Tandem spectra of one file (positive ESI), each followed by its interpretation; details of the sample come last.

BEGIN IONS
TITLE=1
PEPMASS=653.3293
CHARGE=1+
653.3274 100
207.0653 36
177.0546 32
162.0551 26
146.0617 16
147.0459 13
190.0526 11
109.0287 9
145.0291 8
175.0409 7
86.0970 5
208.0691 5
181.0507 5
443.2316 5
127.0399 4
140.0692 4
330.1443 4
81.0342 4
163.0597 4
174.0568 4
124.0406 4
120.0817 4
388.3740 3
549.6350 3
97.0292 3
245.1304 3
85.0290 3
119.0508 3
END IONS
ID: Fragments with one fitting formula: 127.0399 C6H7O3+, 120.0817 C8H10N+, 97.0292 C5H5O2+, 86.0970 C5H12N+, 85.0290 C4H5O2+, 81.0342 C5H5O+. No formula scored well. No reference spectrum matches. tR 188 s.

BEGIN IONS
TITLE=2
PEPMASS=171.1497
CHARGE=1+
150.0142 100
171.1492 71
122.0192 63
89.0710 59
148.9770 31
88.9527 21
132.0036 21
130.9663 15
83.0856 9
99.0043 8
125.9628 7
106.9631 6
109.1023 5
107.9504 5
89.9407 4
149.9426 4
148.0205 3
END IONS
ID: Best ion formula, uncertain: C9H19N2O+. The call may need more than this one scan. Much of the strong signal is not assigned to this ion. tR 188 s.

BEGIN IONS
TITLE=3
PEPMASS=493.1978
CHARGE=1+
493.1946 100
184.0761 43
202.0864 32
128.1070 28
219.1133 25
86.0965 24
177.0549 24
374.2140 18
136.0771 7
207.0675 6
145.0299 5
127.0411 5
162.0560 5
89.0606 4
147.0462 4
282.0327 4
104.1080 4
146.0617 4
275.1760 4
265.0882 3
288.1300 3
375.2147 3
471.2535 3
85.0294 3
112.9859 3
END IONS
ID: Fragments with one fitting formula: 104.1080 C5H14NO+, 89.0606 C4H9O2+, 86.0965 C5H12N+, 85.0294 C4H5O2+. No formula scored well. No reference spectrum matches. tR 184 s.

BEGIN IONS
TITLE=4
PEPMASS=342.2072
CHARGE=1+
211.1118 100 C15H15O+
183.0806 41 C13H11O+
119.0856 27 C9H11+
183.1168 27 C14H15+
212.1151 19
86.0966 18 C5H12N+
168.0935 16 C13H12+•
155.0856 10 C12H11+
105.0336 9 C7H5O+
296.1997 6 C20H26NO+ (CH2O2 lost)
184.0840 5
184.1230 5
196.0889 4
193.1040 4
211.0833 3
132.1035 3
342.2116 3
END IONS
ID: Best ion formula, uncertain: C21H28NO3+. (p = 0.67). tR 187 s.

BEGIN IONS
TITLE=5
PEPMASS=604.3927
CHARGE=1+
117.0911 100 C6H13O2+
162.0551 50 C9H8NO2+
175.1355 38 C12H17N+•
177.0570 36 C13H7N+•
207.0690 27 C14H9NO+•
425.3199 25
127.0402 19 C6H7O3+
146.0613 17
147.0452 12 C9H7O2+
447.3526 11
109.0293 10 C6H5O2+
85.0289 8 C4H5O2+
177.0423 8
120.0820 7
233.1766 7
190.0522 7
145.0297 6
97.0292 6 C5H5O2+
101.0974 6
408.3250 5
448.3569 5
153.0484 5
END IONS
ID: Best ion formula, uncertain: C27H58NO13+. (p = 0.81). tR 184 s.

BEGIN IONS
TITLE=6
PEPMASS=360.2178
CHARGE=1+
211.1118 100 C15H15O+
119.0856 33 C9H11+
86.0965 29 C5H12N+
183.1169 23 C14H15+
212.1153 21
183.0806 20 C13H11O+
229.1224 19 C15H17O2+
133.0649 19 C9H9O+
201.1273 15 C14H17O+
105.0335 14 C7H5O+
314.2103 11 C20H28NO2+ (CH2O2 lost)
168.0934 7
196.0883 7
132.1019 7 C6H14NO2+
159.1170 6 C12H15+
360.2171 5 C21H30NO4+ (precursor)
296.2006 5 C20H26NO+ (CH2O2 + H2O lost)
193.1043 5
173.1350 5
187.1120 4 C13H15O+
155.0879 4
213.1289 4 C15H17O+
230.1291 4
120.0905 4
184.1229 4
342.2128 4
107.0867 4
157.1036 4
END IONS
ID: Best ion formula, uncertain: C21H30NO4+. (p = 0.81). tR 187 s.

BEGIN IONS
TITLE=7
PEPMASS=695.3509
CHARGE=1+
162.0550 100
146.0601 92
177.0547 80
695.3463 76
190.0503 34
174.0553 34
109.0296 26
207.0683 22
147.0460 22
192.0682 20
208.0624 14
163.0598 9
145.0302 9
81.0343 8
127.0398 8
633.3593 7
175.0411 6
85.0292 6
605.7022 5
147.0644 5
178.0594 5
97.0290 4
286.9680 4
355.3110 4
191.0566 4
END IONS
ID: Fragments with one fitting formula: 127.0398 C6H7O3+, 109.0296 C6H5O2+, 85.0292 C4H5O2+, 81.0343 C5H5O+. No formula scored well. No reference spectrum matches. tR 185 s.

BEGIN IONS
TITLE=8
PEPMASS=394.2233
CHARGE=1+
86.0965 100 C5H12N+
245.1174 90 C15H17O3+
227.1069 71
263.1277 51 C15H19O4+
199.1118 46 C14H15O+
132.1019 40 C6H14NO2+
217.1225 37 C14H17O2+
199.0754 36 C13H11O2+
167.0703 25 C9H11O3+
235.1326 24 C14H19O3+
135.0822 19
246.1207 18
201.1278 18 C14H17O+
171.1195 18
105.0347 18 C7H5O+
330.2132 18
157.1036 17
189.1302 17
175.1144 17
376.2116 17 C21H30NO5+ (H2O lost)
348.2232 14
119.0871 13
211.1152 13
312.2009 13
358.2086 13
228.1137 12 C15H16O2+•
281.1420 12 C18H19NO2+•
229.1262 9
END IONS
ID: Likely formula C21H31NO6 ([M+H]+, ion C21H32NO6+). (p = 0.85). tR 187 s.

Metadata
Source: Zea mays with Bacillus subtilis
Acquired on: Q-Exactive
Preparation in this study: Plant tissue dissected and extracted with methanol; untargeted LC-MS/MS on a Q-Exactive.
Run details: extract: methanol; treatment: Bacillus subtilis inoculation; material: corn plant tissue
Study: Corn-Bacillus Interaction V
Keywords: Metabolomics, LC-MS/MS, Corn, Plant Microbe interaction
